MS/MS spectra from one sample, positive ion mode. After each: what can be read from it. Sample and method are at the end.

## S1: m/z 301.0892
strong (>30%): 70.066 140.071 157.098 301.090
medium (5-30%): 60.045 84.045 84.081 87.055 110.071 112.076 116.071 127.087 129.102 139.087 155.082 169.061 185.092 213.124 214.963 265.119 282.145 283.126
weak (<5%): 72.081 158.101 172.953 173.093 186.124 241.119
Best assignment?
Fragments with one fitting formula: 169.061 C7H9N2O3+, 140.071 C7H10NO2+, 139.087 C7H11N2O+, 127.087 C6H11N2O+, 116.071 C5H10NO2+, 112.076 C6H10NO+, 110.071 C5H8N3+, 87.055 C3H7N2O+, 84.081 C5H10N+, 84.045 C4H6NO+, 70.066 C4H8N+. No formula scored well. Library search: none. Observed at 0.3 min.

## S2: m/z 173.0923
strong (>30%): 116.071 [C5H10NO2+ (loss of C2H3NO)]
medium (5-30%): 70.066 [C4H8N+ (loss of C3H5NO3)] 114.092 [C6H12NO+ (loss of CHNO2)] 127.087 [C6H11N2O+ (loss of CH2O2)] 156.114 173.092 [precursor]
weak (<5%): 112.076 113.108 115.087 117.074 156.102
Which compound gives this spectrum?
[M+H]+ of C7H12N2O3; probably Glycyl-L-proline, NCC(=O)N1CCCC1C(=O)O or a near isomer. Class: Carboxylic acids and derivatives. Estimated probability 0.88. Observed at 0.3 min.
Possible structures for C7H12N2O3 [M+H]+ (probability): Glycyl-L-proline, NCC(=O)N1CCCC1C(=O)O (0.88); other (0.12)

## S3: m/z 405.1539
strong (>30%): 405.154 [precursor]
medium (5-30%): 70.066 [C4H8N+] 308.100 [C12H19KN3O4+ (loss of C5H7NO)]
weak (<5%): 84.045 [C4H6NO+] 84.081 [C5H10N+] 110.072 [C5H8N3+] 112.952 118.995 127.086 [C6H11N2O+] 129.103 [C6H13N2O+] 175.118 248.970 308.317
Identity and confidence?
Ion formula probably C17H26KN4O5+. Estimated probability 0.54. Observed at 0.4 min.

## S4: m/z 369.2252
strong (>30%): 70.066 [C4H8N+] 157.109 [C6H13N4O+] 213.124 [C10H17N2O3+ (loss of C6H12N4O)] 369.225 [precursor]
medium (5-30%): 98.060 [C5H8NO+] 112.087 [C5H10N3+] 116.071 [C5H10NO2+] 126.055 [C6H8NO2+] 148.962 195.113 [C10H15N2O2+ (loss of C6H14N4O2)] 196.878 209.140 [C10H17N4O+ (loss of C6H12N2O3)] 237.135 [C11H17N4O2+ (loss of C5H12N2O2)] 254.161 [C11H20N5O2+ (loss of C5H9NO2)] 272.172 [C11H22N5O3+ (loss of C5H7NO)] 333.204 [C16H25N6O2+ (loss of 2 H2O)] 351.215 [C16H27N6O3+ (loss of H2O)] 352.198 [C16H26N5O4+ (loss of NH3)]
weak (<5%): 60.056 115.087 [C5H11N2O+] 140.082 [C6H10N3O+] 151.124 [C9H15N2+] 167.118 [C9H15N2O+] 175.119 [C6H15N4O2+ (loss of C10H14N2O2)] 194.129 [C10H16N3O+ (loss of C6H13N3O3)] 248.177 [C14H22N3O+ (loss of C2H7N3O3)] 255.144 310.176
What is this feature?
[M+H]+ of C16H28N6O4; probably H-arg-pro-pro-oh sulfate salt, NC(N)=NCCCC(N)C(=O)N1CCCC1C(=O)N1CCCC1C(=O)O or a near isomer. Estimated probability 0.76. Observed at 0.3 min.
Possible structures for C16H28N6O4 [M+H]+ (probability): H-arg-pro-pro-oh sulfate salt, NC(N)=NCCCC(N)C(=O)N1CCCC1C(=O)N1CCCC1C(=O)O (0.76); other (0.24)

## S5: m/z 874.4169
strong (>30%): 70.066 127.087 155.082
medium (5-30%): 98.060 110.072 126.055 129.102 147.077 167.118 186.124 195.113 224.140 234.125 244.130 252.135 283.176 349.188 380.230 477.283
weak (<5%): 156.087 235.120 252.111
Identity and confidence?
Fragments with one fitting formula: 167.118 C9H15N2O+, 155.082 C7H11N2O2+, 147.077 C5H11N2O3+, 129.102 C6H13N2O+, 127.087 C6H11N2O+, 126.055 C6H8NO2+, 110.072 C5H8N3+, 98.060 C5H8NO+, 70.066 C4H8N+. No formula scored well. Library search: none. Observed at 0.4 min.

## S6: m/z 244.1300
strong (>30%): 70.066 [C4H8N+ (loss of C6H10N2O4)] 84.081 [C5H10N+ (loss of C5H8N2O4)] 116.071 [C5H10NO2+ (loss of C5H8N2O2)] 147.077 [C5H11N2O3+ (loss of C5H7NO)] 226.120 227.103 [C10H15N2O4+ (loss of NH3)]
medium (5-30%): 83.061 [C4H7N2+ (loss of C6H11NO4)] 84.045 [C4H6NO+ (loss of C6H12N2O3)] 100.076 [C5H10NO+ (loss of C5H8N2O3)] 101.107 [C5H13N2+ (loss of C5H5NO4)] 114.091 [C6H12NO+ (loss of C4H6N2O3)] 125.023 [C6H5O3+ (loss of C4H13N3O)] 128.071 [C6H10NO2+ (loss of C4H8N2O2)] 129.066 [C5H9N2O2+ (loss of C5H9NO2)] 129.102 [C6H13N2O+ (loss of C4H5NO3)] 130.050 [C5H8NO3+ (loss of C5H10N2O)] 137.060 [C8H9O2+ (loss of C2H9N3O2)] 147.113 [C6H15N2O2+ (loss of C4H3NO2)] 181.098 [C9H13N2O2+ (loss of CH5NO2)] 209.093 [C10H13N2O3+ (loss of H2O + NH3)] 225.124 244.131 [precursor]
weak (<5%): 81.034 [C5H5O+ (loss of C5H13N3O3)] 97.029 [C5H5O2+ (loss of C5H13N3O2)] 110.071 [C5H8N3+ (loss of C5H10O4)] 179.070 207.112 227.140
What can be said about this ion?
Likely formula C10H17N3O4 ([M+H]+, ion C10H18N3O4+). Class: Carboxylic acids and derivatives. Estimated probability 0.89. Observed at 0.3 min.

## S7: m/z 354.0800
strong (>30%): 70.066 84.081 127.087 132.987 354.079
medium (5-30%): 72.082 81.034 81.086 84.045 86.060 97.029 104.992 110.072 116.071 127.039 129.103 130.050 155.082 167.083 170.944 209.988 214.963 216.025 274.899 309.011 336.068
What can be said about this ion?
Fragments with one fitting formula: 129.103 C6H13N2O+, 127.087 C6H11N2O+, 127.039 C6H7O3+, 116.071 C5H10NO2+, 110.072 C5H8N3+, 97.029 C5H5O2+, 86.060 C4H8NO+, 84.081 C5H10N+, 84.045 C4H6NO+, 81.034 C5H5O+, 70.066 C4H8N+. No formula scored well. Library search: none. Observed at 0.3 min.

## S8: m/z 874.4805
strong (>30%): 70.066 [C4H8N+] 127.087 [C6H11N2O+] 155.082 [C7H11N2O2+]
medium (5-30%): 98.060 [C5H8NO+] 126.055 [C6H8NO2+] 129.102 [C6H13N2O+] 147.077 [C5H11N2O3+] 167.118 [C9H15N2O+] 186.124 [C8H16N3O2+] 195.113 [C10H15N2O2+] 244.130 [C10H18N3O4+] 252.135 [C12H18N3O3+] 283.176 349.189 [C18H21N8+] 380.230
weak (<5%): 84.081 177.102 224.140 234.124 477.281
Which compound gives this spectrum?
Likely formula C40H63N11O11 ([M+H]+, ion C40H64N11O11+). Estimated probability 0.86. Observed at 0.5 min.
Possible structures for C40H63N11O11 [M+H]+ (probability): NCCCCC(NC(=O)CNC(=O)C1CCCN1C(=O)C1CCCN1C(=O)C1CCCN1C(=O)C1CCCN1C(=O)CN)C(=O)N1CCCC1C(=O)NC(CCC(N)=O)C(=O)O (in silico) (0.14); other (0.86)

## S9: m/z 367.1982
strong (>30%): 70.066 [C4H8N+] 127.087 [C6H11N2O+] 155.082 [C7H11N2O2+] 213.124 [C10H17N2O3+ (loss of C7H10N2O2)]
medium (5-30%): 116.071 [C5H10NO2+] 252.135 [C12H18N3O3+ (loss of C5H9NO2)] 367.198 [precursor]
weak (<5%): 128.090 156.085 173.092 195.113 214.127 224.140
Annotation?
Tentatively NCC(=O)N1CCCC1C(=O)N1CCCC1C(=O)N1CCCC1C(=O)O or a related isomer (C17H26N4O5, [M+H]+). Class: Polypeptides. Estimated probability 0.65. Observed at 0.4 min.
Possible structures for C17H26N4O5 [M+H]+ (probability): NCC(=O)N1CCCC1C(=O)N1CCCC1C(=O)N1CCCC1C(=O)O (0.65); other (0.35)

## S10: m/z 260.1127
strong (>30%): 84.045 84.081 86.097 110.072 130.050 147.077 152.071 [C8H10NO2+ (loss of C3H8O4)] 224.092 [C11H14NO4+ (loss of 2 H2O)] 241.119 242.102 [C11H16NO5+ (loss of H2O)] 260.109
medium (5-30%): 70.066 72.081 95.061 98.060 116.071 128.070 129.102 130.087 138.055 147.113 156.077 181.098 197.092 199.108 209.092 223.108 227.103
What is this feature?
Ion formula probably C11H18NO6+. This ion alone may not settle the call. Estimated probability 0.58. Observed at 0.3 min.

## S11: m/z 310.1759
strong (>30%): 70.066 [C4H8N+] 213.124 [C10H17N2O3+ (loss of C5H7NO)] 310.176 [precursor]
medium (5-30%): 98.060 [C5H8NO+] 116.071 [C5H10NO2+ (loss of C10H14N2O2)] 126.055 [C6H8NO2+ (loss of C9H16N2O2)] 130.050 [C5H8NO3+ (loss of C10H16N2O)] 136.076 [C8H10NO+ (loss of C7H14N2O3)] 147.077 [C5H11N2O3+ (loss of C10H13NO)] 167.118 [C9H15N2O+ (loss of C6H9NO3)] 195.113 [C10H15N2O2+ (loss of C5H9NO2)] 214.127
weak (<5%): 84.045
Identity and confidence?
[M+H]+ of C15H23N3O4; probably Pro-Pro-Pro, O=C(O)C1CCCN1C(=O)C1CCCN1C(=O)C1CCCN1 or a near isomer. Class: Polypeptides. Estimated probability 0.78. Observed at 0.4 min.
Possible structures for C15H23N3O4 [M+H]+ (probability): Pro-Pro-Pro, O=C(O)C1CCCN1C(=O)C1CCCN1C(=O)C1CCCN1 (0.78); other (0.22)

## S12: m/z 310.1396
strong (>30%): 70.066 [C4H8N+] 83.061 [C4H7N2+] 84.045 [C4H6NO+] 136.076 [C8H10NO+ (loss of C6H10N2O4)] 182.082 [C9H12NO3+ (loss of C5H8N2O2)] 213.124 [C10H17N2O3+ (loss of C4H3NO2)] 247.108 [C13H15N2O3+ (loss of CH5NO2)] 292.129 [C14H18N3O4+ (loss of H2O)] 293.111
medium (5-30%): 98.060 [C5H8NO+] 101.071 [C4H9N2O+] 107.049 [C7H7O+] 116.071 [C5H10NO2+ (loss of C9H10N2O3)] 126.055 [C6H8NO2+ (loss of C8H12N2O3)] 165.055 [C9H9O3+ (loss of C5H11N3O2)] 167.118 [C9H15N2O+ (loss of C5H5NO4)] 195.113 [C10H15N2O2+ (loss of C4H5NO3)] 202.087 [C12H12NO2+ (loss of C2H8N2O3)] 246.124 [C13H16N3O2+ (loss of CH2O2 + H2O)]
weak (<5%): 123.045 127.087 129.066 147.045 147.077 153.066 214.127 248.114 310.140 [precursor]
Which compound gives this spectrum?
Tentatively Gln-Tyr, NC(=O)CCC(N)C(=O)NC(Cc1ccc(O)cc1)C(=O)O or a related isomer (C14H19N3O5, [M+H]+). Class: Carboxylic acids and derivatives. Estimated probability 0.52. Observed at 0.5 min.
Possible structures for C14H19N3O5 [M+H]+ (probability): Gln-Tyr, NC(=O)CCC(N)C(=O)NC(Cc1ccc(O)cc1)C(=O)O (0.52); other (0.48)

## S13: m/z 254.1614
strong (>30%): 195.113 [C10H15N2O2+ (loss of CH5N3)] 254.162 [precursor]
medium (5-30%): 70.066 [C4H8N+ (loss of C7H12N4O2)] 167.118 [C9H15N2O+ (loss of C2H5N3O)] 194.129 [C10H16N3O+ (loss of CH4N2O)] 237.136 [C11H17N4O2+ (loss of NH3)]
weak (<5%): 98.060 125.071 140.082 157.109 196.116
What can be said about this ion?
Tentatively Verpacamide A, NC(N)=NCCCC1NC(=O)C2CCCN2C1=O or a related isomer (C11H19N5O2, [M+H]+). Class: Carboxylic acids and derivatives. Estimated probability 0.60. Observed at 0.4 min.
Possible structures for C11H19N5O2 [M+H]+ (probability): Verpacamide A, NC(N)=NCCCC1NC(=O)C2CCCN2C1=O (0.60); other (0.40)

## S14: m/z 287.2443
strong (>30%): 100.076 [C5H10NO+ (loss of C9H21N3O)] 171.150 [C9H19N2O+ (loss of C5H12N2O)]
medium (5-30%): 96.922 212.852 269.233 [C14H29N4O+ (loss of H2O)] 287.244 [precursor]
weak (<5%): 101.079 112.896 118.086 172.153
Best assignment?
Likely N1,N12-Diacetylspermine, CC(=O)NCCCNCCCCNCCCNC(C)=O (C14H30N4O2, [M+H]+). Class: Carboximidic acids and derivatives. Estimated probability 0.72. Observed at 0.3 min.
Possible structures for C14H30N4O2 [M+H]+ (probability): N1,N12-Diacetylspermine, CC(=O)NCCCNCCCCNCCCNC(C)=O (0.72); other (0.28)

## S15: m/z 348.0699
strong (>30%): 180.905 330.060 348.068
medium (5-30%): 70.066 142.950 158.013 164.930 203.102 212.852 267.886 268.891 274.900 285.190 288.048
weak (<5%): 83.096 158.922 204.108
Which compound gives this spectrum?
Likely inorganic or metal-containing ion. Estimated probability 0.80. Observed at 0.3 min.

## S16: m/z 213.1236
strong (>30%): 70.066 [C4H8N+ (loss of C6H9NO3)] 213.124 [precursor]
medium (5-30%): 116.071 [C5H10NO2+ (loss of C5H7NO)]
Annotation?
[M+H]+ of C10H16N2O3; probably Pro-Pro, O=C(O)C1CCCN1C(=O)C1CCCN1 or a near isomer. Class: Carboxylic acids and derivatives. Estimated probability 0.74. Observed at 0.3 min.
Possible structures for C10H16N2O3 [M+H]+ (probability): Pro-Pro, O=C(O)C1CCCN1C(=O)C1CCCN1 (0.74); other (0.26)

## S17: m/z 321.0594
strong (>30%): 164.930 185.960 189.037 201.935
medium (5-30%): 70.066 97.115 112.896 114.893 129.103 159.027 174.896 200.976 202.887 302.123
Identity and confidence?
Likely inorganic or metal-containing ion. Estimated probability 0.80. Observed at 0.3 min.

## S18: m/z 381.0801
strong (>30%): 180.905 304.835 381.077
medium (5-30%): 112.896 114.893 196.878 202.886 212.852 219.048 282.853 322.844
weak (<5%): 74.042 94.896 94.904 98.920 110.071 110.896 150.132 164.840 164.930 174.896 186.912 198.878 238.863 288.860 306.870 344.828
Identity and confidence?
Likely inorganic or metal-containing ion. Estimated probability 0.80. Observed at 0.3 min.

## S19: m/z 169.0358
strong (>30%): 169.036 [precursor]
medium (5-30%): 126.030 [C4H4N3O2+ (loss of HNCO)] 141.041 [C4H5N4O2+ (loss of CO)] 151.087 152.009
weak (<5%): 55.030 69.045 70.040 70.066 96.045 98.035 [C3H4N3O+ (loss of C2HNO2)] 99.019 109.076 123.092 126.055 150.055 150.092
Which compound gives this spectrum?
Likely Uric acid, O=c1[nH]c(=O)c2[nH]c(O)nc2[nH]1 (C5H4N4O3, [M+H]+). Class: Imidazopyrimidines. Estimated probability 0.87. Observed at 0.4 min.
Possible structures for C5H4N4O3 [M+H]+ (probability): Uric acid, O=c1[nH]c(=O)c2[nH]c(O)nc2[nH]1 (0.87); 2,4-dihydro-1H-pyrazolo[4,3-d]pyrimidine-3,5,7-trione, O=c1[nH]c(=O)c2[nH][nH]c(=O)c2[nH]1 (0.04); other (0.09)

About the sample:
Source: Homo sapiens
Instrument: Q Exactive
Material: saliva
Time: 10:00 h
Extract: 80% methanol
Study: SEED - Saliva Dataset
Keywords: saliva, human, SEED
